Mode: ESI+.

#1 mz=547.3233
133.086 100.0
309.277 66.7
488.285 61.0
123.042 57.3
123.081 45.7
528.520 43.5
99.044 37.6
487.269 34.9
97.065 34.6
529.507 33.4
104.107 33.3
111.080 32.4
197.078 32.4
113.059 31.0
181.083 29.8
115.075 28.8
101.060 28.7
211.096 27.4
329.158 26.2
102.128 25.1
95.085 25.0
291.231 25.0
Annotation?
By mass alone: 133.086 C6H13O3+, 123.081 C8H11O+, 115.075 C6H11O2+, 104.107 C5H14NO+, 102.128 C6H16N+, 101.060 C5H9O2+, 95.085 C7H11+. Commonly read as 133.086 (polyethylene glycol unit), 104.107 (choline), though other structures fit. No formula scored well. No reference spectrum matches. Elutes at 9.9 min.

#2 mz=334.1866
97.065 100.0 (C6H9O+)
215.128 84.4 (C11H19O4+)
99.044 83.0 (C5H7O2+)
113.060 69.2 (C6H9O2+)
115.075 55.8 (C6H11O2+)
169.086 46.4 (C9H13O3+)
101.060 42.0 (C5H9O2+)
131.070 41.7 (C6H11O3+)
109.065 38.1 (C7H9O+)
123.081 32.6 (C8H11O+)
157.086 25.3 (C8H13O3+)
141.091 20.5 (C8H13O2+)
127.076 20.4 (C7H11O2+)
222.229 18.7
316.161 18.5
329.768 17.9
214.849 17.3
114.958 16.6
233.226 15.0
Best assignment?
Likely formula C15H24O7 ([M+NH4]+, ion C15H28NO7+). This scan alone may not settle the call. Elutes at 10.0 min.

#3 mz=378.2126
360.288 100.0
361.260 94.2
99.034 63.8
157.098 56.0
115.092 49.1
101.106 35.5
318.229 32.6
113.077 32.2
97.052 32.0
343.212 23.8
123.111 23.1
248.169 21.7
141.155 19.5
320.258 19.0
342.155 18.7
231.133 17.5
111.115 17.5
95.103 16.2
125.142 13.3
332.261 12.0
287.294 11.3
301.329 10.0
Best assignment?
By mass alone: 157.098 C7H13N2O2+. No formula scored well. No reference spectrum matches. Elutes at 10.1 min.

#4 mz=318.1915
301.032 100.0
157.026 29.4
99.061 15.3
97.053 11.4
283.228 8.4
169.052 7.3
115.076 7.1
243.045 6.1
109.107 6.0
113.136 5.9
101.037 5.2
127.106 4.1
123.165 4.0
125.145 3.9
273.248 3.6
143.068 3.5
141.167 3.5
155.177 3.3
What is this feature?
The ion is C15H28NO6+. This scan alone may not settle the call. Much of the strong signal is not assigned to this ion. Elutes at 9.9 min.

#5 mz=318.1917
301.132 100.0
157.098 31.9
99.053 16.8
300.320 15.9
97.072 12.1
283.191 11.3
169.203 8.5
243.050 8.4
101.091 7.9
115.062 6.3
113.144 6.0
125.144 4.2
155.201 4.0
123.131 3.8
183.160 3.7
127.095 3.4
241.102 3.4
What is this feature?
The ion is C15H28NO6+. This scan alone may not settle the call. Much of the strong signal is not assigned to this ion. Elutes at 10.0 min.

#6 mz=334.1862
97.065 100.0 (C6H9O+)
215.128 91.5 (C11H19O4+)
113.060 77.0 (C6H9O2+)
101.060 65.7 (C5H9O2+)
99.044 60.0 (C5H7O2+)
169.086 58.4 (C9H13O3+)
115.076 54.1 (C6H11O2+)
109.065 38.4 (C7H9O+)
123.080 32.1 (C8H11O+)
111.044 21.5 (C6H7O2+)
241.271 20.2
286.075 19.1
221.120 17.4
317.080 17.4
181.106 16.8
189.127 16.8 (C13H17O+)
207.170 16.5
107.083 16.1
241.891 15.6
136.176 15.3
205.191 15.3
140.080 15.2
What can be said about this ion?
Likely formula C15H24O7 ([M+NH4]+, ion C15H28NO7+). This scan alone may not settle the call. Elutes at 10.1 min.

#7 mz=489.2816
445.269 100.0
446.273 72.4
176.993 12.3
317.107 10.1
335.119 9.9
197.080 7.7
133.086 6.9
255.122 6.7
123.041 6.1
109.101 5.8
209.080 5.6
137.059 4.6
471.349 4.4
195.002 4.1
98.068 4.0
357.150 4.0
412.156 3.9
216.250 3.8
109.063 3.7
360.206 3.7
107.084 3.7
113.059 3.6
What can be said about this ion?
Best ion formula, uncertain: C26H42NaO7+. This scan alone may not settle the call. Elutes at 10.2 min.

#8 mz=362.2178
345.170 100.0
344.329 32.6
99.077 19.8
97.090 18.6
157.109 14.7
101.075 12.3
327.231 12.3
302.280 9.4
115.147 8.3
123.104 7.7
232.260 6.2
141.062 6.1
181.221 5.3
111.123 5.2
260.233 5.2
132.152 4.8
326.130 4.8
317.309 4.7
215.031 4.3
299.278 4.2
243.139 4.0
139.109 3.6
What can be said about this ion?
The ion is C17H32NO7+. This scan alone may not settle the call. Elutes at 10.0 min.

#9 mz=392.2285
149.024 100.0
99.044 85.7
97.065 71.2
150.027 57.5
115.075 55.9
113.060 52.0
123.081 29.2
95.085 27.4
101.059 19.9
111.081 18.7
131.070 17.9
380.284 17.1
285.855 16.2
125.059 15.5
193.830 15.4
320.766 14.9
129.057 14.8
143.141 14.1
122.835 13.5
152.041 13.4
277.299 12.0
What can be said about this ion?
By mass alone: 131.070 C6H11O3+, 123.081 C8H11O+, 113.060 C6H9O2+, 111.081 C7H11O+, 99.044 C5H7O2+, 95.085 C7H11+. No formula scored well. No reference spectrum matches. Elutes at 10.2 min.

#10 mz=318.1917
99.044 100.0 (C5H7O2+)
97.065 44.8 (C6H9O+)
157.086 41.8 (C8H13O3+)
115.076 37.0 (C6H11O2+)
101.060 15.4 (C5H9O2+)
113.060 10.2 (C6H9O2+)
318.191 8.8 (precursor)
123.080 7.8 (C8H11O+)
95.086 6.6 (C7H11+)
109.065 6.4 (C7H9O+)
141.092 5.9 (C8H13O2+)
145.049 5.9 (C6H9O4+)
127.076 5.7 (C7H11O2+)
125.060 5.2 (C7H9O2+)
165.092 4.7 (C10H13O2+)
143.071 4.3 (C7H11O3+)
169.087 3.9
153.092 3.8
142.099 3.4
Best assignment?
Likely formula C15H24O6 ([M+NH4]+, ion C15H28NO6+). Elutes at 10.0 min.
Chance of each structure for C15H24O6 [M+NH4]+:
  CC=COC1C(C2COC(C)(C)O2)OC2OC(C)(C)OC21 (0.11)
  not listed (0.89)

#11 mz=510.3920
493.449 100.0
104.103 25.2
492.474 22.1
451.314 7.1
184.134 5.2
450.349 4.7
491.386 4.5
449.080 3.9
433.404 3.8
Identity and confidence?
Best ion formula, uncertain: C26H57NO6P+. This scan alone may not settle the call. Elutes at 10.0 min.

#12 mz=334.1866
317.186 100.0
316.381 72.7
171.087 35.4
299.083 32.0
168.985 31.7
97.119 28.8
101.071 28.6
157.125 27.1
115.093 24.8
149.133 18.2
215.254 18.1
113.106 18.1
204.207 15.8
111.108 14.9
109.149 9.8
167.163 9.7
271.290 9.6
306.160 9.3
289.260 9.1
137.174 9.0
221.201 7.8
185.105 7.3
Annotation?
Best ion formula, uncertain: C15H28NO7+. This scan alone may not settle the call. Elutes at 10.0 min.

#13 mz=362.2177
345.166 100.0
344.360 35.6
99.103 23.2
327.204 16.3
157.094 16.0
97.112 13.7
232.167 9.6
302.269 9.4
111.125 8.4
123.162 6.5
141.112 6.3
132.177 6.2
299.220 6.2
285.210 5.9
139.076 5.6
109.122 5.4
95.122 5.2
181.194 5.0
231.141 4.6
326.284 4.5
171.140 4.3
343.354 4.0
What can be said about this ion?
The ion is C17H32NO7+. This scan alone may not settle the call. Elutes at 10.1 min.

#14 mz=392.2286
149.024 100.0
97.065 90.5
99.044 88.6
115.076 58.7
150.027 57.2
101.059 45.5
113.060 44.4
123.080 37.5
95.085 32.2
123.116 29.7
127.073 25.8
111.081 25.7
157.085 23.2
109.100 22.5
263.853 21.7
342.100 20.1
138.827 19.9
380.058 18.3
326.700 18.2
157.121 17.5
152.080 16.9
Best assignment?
By mass alone: 123.116 C9H15+, 115.076 C6H11O2+, 113.060 C6H9O2+, 111.081 C7H11O+, 95.085 C7H11+. No formula scored well. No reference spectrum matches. Elutes at 10.1 min.

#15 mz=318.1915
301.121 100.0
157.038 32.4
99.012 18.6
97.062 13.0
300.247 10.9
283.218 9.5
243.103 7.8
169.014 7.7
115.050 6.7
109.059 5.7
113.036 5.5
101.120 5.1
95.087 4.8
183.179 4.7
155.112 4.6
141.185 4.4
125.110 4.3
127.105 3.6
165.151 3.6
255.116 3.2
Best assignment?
The ion is C15H28NO6+. This scan alone may not settle the call. Much of the strong signal is not assigned to this ion. Elutes at 10.2 min.

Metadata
MS platform: LTQ Velos ETD
Sample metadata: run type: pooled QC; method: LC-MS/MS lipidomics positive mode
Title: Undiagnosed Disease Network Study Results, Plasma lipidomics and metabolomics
